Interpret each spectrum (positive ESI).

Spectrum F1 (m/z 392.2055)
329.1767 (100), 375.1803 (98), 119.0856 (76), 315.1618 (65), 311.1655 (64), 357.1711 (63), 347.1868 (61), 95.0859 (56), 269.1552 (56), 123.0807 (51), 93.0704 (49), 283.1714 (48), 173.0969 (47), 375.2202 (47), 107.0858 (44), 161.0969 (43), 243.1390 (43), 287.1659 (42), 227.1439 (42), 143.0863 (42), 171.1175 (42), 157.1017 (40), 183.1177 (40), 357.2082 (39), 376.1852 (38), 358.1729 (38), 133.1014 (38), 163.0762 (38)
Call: Ion formula probably C21H30NO6+. This ion alone may not settle the call. Confidence 0.54. RT 450 s.
Peak assignments: 375.1803: C21H27O6+ (loss of NH3); 311.1655: C20H23O3+ (loss of CH7NO3); 243.1390: C16H19O2+; 227.1439: C16H19O+; 183.1177: C14H15+; 173.0969: C12H13O+; 171.1175: C13H15+; 163.0762: C10H11O2+; 161.0969: C11H13O+; 157.1017: C12H13+; 143.0863: C11H11+; 133.1014: C10H13+; 123.0807: C8H11O+; 119.0856: C9H11+; 107.0858: C8H11+; 95.0859: C7H11+; 93.0704: C7H9+

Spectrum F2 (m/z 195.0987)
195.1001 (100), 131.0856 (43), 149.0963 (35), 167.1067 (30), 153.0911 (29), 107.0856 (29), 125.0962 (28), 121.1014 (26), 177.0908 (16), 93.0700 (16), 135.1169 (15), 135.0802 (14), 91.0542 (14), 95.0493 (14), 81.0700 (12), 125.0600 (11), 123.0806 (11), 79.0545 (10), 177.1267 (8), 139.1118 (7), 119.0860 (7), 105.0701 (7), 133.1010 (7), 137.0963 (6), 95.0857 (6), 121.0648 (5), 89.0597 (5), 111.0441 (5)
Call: Ion formula probably C9H16NaO3+. This spectrum alone may not be enough to confirm it. Confidence 0.73. RT 369 s.
Peak assignments: 195.1001: C9H16NaO3+ (precursor); 153.0911: C9H13O2+ (loss of H3NaO); 137.0963: C9H13O+ (loss of H3NaO2); 135.0802: C9H11O+ (loss of H5NaO2); 125.0962: C8H13O+ (loss of CH3NaO2); 125.0600: C7H9O2+ (loss of C2H7NaO); 123.0806: C8H11O+ (loss of CH5NaO2); 121.1014: C9H13+ (loss of H3NaO3); 121.0648: C8H9O+ (loss of CH7NaO2); 119.0860: C9H11+ (loss of H5NaO3); 111.0441: C6H7O2+ (loss of C3H9NaO); 107.0856: C8H11+ (loss of CH5NaO3); 105.0701: C8H9+ (loss of CH7NaO3); 95.0857: C7H11+; 95.0493: C6H7O+; 93.0700: C7H9+; 91.0542: C7H7+; 89.0597: C4H9O2+; 81.0700: C6H9+; 79.0545: C6H7+

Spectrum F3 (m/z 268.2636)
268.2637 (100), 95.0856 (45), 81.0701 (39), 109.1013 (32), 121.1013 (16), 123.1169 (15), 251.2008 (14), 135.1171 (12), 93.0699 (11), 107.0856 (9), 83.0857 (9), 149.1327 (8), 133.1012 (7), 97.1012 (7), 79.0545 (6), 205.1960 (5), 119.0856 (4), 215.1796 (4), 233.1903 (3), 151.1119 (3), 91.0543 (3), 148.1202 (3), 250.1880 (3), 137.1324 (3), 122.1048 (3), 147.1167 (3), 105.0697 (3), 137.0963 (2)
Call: Ion formula probably C17H34NO+. Confidence 0.82. RT 585 s.
Peak assignments: 268.2637: C17H34NO+ (precursor); 205.1960: C15H25+ (loss of C2H9NO); 147.1167: C11H15+; 137.1324: C10H17+; 137.0963: C9H13O+; 135.1171: C10H15+; 133.1012: C10H13+; 123.1169: C9H15+; 121.1013: C9H13+; 119.0856: C9H11+; 109.1013: C8H13+; 107.0856: C8H11+; 105.0697: C8H9+; 97.1012: C7H13+; 95.0856: C7H11+; 93.0699: C7H9+; 91.0543: C7H7+; 83.0857: C6H11+; 81.0701: C6H9+; 79.0545: C6H7+

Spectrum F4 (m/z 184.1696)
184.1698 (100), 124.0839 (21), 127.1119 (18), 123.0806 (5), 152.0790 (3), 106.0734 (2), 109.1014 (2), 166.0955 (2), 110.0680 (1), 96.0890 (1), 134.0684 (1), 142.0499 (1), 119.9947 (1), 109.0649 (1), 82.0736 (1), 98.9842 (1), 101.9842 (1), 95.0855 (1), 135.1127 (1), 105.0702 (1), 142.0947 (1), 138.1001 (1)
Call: Ion formula probably C11H22NO+. RT 332 s.

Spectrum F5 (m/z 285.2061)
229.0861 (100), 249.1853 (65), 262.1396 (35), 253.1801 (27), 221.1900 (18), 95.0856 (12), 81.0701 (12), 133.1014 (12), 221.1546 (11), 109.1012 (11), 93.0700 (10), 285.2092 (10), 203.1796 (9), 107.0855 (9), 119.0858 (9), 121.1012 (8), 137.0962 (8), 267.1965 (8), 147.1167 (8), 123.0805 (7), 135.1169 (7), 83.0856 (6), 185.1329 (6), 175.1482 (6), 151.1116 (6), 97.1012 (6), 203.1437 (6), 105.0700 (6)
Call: Ion formula C16H29O4+; adduct and structure open. Confidence 0.97. RT 575 s.
Peak assignments: 285.2092: C16H29O4+ (precursor); 267.1965: C16H27O3+ (loss of H2O); 253.1801: C15H25O3+ (loss of CH4O); 249.1853: C16H25O2+ (loss of 2 H2O); 221.1900: C15H25O+ (loss of CH2O2 + H2O); 221.1546: C14H21O2+ (loss of C2H8O2); 203.1796: C15H23+ (loss of CH6O4); 203.1437: C14H19O+ (loss of C2H10O3); 185.1329: C14H17+; 175.1482: C13H19+; 151.1116: C10H15O+; 147.1167: C11H15+; 137.0962: C9H13O+; 135.1169: C10H15+; 133.1014: C10H13+; 123.0805: C8H11O+; 121.1012: C9H13+; 119.0858: C9H11+; 109.1012: C8H13+; 107.0855: C8H11+; 105.0700: C8H9+; 97.1012: C7H13+; 95.0856: C7H11+; 93.0700: C7H9+; 83.0856: C6H11+; 81.0701: C6H9+

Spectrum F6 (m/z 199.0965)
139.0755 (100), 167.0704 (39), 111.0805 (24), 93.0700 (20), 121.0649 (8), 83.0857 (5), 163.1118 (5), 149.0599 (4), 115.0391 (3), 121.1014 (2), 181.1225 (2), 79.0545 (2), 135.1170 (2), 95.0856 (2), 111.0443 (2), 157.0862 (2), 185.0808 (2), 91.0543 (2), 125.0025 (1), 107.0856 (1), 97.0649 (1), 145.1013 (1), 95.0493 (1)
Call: C10H15O4+; most likely C10H14O4 as [M+H]+. No structure assigned. Confidence 0.89. RT 375 s.
Peak assignments: 167.0704: C9H11O3+ (loss of CH4O); 139.0755: C8H11O2+ (loss of C2H4O2); 121.0649: C8H9O+ (loss of C2H6O3); 111.0805: C7H11O+ (loss of C3H4O3); 93.0700: C7H9+; 83.0857: C6H11+

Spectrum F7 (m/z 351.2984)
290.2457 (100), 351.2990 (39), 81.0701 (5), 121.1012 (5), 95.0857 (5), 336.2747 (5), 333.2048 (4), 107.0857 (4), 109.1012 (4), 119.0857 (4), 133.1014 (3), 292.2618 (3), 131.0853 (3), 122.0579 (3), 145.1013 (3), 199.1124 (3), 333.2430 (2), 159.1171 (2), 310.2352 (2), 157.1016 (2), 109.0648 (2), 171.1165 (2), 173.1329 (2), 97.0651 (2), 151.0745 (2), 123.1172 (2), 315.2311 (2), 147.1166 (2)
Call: Ion formula probably C19H40N2NaO2+. Confidence 0.68. RT 584 s.
Candidates for C19H40N2O2 [M+Na]+, with the chance of each: N,N-dimethyl-3-(tetradecanoylamino)propan-1-amine oxide, CCCCCCCCCCCCCC(=O)NCCC[N+](C)(C)[O-] (0.30); something else (0.70)
Peak assignments: 351.2990: C19H40N2NaO2+ (precursor); 290.2457: C17H33NNaO+ (loss of C2H7NO); 121.1012: C9H13+; 107.0857: C8H11+; 95.0857: C7H11+; 81.0701: C6H9+

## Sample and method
Source given for the study: environmental samples
Instrument: Q Exactive
Extract: solid phase extraction (PPL), methanol
Material: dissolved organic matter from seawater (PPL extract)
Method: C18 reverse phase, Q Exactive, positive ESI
Title: Lab ETNP 2017 and 2018
Repository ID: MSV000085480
